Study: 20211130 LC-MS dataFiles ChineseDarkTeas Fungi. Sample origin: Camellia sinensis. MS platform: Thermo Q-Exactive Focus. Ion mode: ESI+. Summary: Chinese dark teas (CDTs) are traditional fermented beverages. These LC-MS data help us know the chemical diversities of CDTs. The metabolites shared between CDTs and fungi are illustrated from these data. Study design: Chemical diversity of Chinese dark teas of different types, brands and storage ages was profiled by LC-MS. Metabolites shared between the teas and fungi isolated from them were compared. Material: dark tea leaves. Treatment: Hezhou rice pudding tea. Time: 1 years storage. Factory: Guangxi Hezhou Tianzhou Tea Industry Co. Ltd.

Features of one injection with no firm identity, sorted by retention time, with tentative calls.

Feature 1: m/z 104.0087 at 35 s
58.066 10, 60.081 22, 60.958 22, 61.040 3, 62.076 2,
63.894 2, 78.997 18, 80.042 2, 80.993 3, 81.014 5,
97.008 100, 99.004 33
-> Unassigned.

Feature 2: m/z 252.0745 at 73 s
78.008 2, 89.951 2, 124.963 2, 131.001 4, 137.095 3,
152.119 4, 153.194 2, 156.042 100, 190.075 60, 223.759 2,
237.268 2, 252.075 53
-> Ranked ion formulas (unconfirmed): C8H15ClN3O4+, score 0.09.

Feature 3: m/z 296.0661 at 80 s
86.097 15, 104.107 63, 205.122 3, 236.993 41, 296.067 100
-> Likely Glycero-3-phosphocholine, C[N+](C)(C)CCOP(=O)([O-])OCC(O)CO (C8H20NO6P, [M+K]+). Class: Glycerophospholipids.
Fragment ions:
  86.097 C5H12N+
  104.107 C5H14NO+ choline
  236.993 C5H11KO6P+ (C3H9N lost)
  296.067 precursor
Possible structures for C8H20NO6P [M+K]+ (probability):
  Glycero-3-phosphocholine, C[N+](C)(C)CCOP(=O)([O-])OCC(O)CO, p=87%
  something else, p=13%

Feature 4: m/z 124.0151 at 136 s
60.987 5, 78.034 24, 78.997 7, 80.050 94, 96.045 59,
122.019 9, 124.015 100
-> No annotation.

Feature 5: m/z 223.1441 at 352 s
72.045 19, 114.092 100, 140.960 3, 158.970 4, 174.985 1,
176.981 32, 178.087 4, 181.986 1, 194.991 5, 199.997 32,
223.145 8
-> Ion formula probably C12H19N2O2+.
Fragment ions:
  72.045 C3H6NO+ (C9H13NO lost)
  114.092 C6H12NO+ (C6H7NO lost)
  223.145 precursor

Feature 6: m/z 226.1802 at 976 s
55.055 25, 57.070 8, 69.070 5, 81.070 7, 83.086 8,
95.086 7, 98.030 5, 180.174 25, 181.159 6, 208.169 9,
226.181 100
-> The ion is C13H24NO2+. A better scan would help confirm this.
Fragment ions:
  55.055 C4H7+ (C9H17NO2 lost)
  57.070 C4H9+ (C9H15NO2 lost)
  69.070 C5H9+ (C8H15NO2 lost)
  81.070 C6H9+ (C7H15NO2 lost)
  83.086 C6H11+ (C7H13NO2 lost)
  95.086 C7H11+ (C6H13NO2 lost)
  180.174 C12H22N+ (CH2O2 lost)
  181.159 C12H21O+ (CH3NO lost)
  226.181 precursor

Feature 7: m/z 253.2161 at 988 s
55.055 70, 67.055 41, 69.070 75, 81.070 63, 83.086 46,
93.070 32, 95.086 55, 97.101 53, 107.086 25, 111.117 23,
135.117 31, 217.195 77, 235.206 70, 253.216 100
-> Tentatively the lipid FA 16:1;O (C16H30O3, [M+H-H2O]+).
Fragment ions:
  55.055 C4H7+ (C12H22O2 lost)
  67.055 C5H7+ (C11H22O2 lost)
  69.070 C5H9+ (C11H20O2 lost)
  81.070 C6H9+ (C10H20O2 lost)
  83.086 C6H11+ (C10H18O2 lost)
  93.070 C7H9+ (C9H20O2 lost)
  95.086 C7H11+ (C9H18O2 lost)
  97.101 C7H13+ (C9H16O2 lost)
  107.086 C8H11+ (C8H18O2 lost)
  111.117 C8H15+ (C8H14O2 lost)
  135.117 C10H15+ (C6H14O2 lost)
  217.195 C16H25+ (2 H2O lost)
  235.206 C16H27O+ (H2O lost)
  253.216 precursor

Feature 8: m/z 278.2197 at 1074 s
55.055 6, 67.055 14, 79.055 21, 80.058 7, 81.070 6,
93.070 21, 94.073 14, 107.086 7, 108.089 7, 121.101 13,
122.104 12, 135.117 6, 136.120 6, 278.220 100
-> The ion is C18H29O2+. The selected precursor is its M+1 isotope peak.

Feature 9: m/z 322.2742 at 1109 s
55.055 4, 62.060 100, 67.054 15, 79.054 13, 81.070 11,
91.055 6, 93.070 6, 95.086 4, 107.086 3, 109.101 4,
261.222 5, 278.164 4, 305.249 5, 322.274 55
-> Tentatively the lipid NAE 18:3 (C20H35NO2, [M+H]+).
Fragment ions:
  55.055 C4H7+
  62.060 C2H8NO+
  67.054 C5H7+
  79.054 C6H7+
  81.070 C6H9+
  91.055 C7H7+
  93.070 C7H9+
  261.222 C18H29O+ (C2H7NO lost)
  322.274 precursor

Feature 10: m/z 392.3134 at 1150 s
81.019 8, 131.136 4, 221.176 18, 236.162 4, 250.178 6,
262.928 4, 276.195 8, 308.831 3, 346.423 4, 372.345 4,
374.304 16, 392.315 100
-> C22H43NNaO3+; most likely C22H43NO3 as [M+Na]+. No structure assigned. This ion alone may not settle the call.
Fragment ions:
  236.162 C12H23NNaO2+ (C10H20O lost)
  250.178 C13H25NNaO2+ (C9H18O lost)
  276.195 C15H27NNaO2+ (C7H16O lost)
  374.304 C22H41NNaO2+ (H2O lost)
  392.315 precursor

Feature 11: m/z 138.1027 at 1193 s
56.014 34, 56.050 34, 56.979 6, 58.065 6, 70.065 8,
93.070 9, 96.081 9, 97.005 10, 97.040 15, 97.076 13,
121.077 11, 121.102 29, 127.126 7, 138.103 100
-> The ion is C7H12N3+.

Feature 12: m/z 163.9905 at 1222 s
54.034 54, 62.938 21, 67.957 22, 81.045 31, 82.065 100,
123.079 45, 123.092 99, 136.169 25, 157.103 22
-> Unassigned.
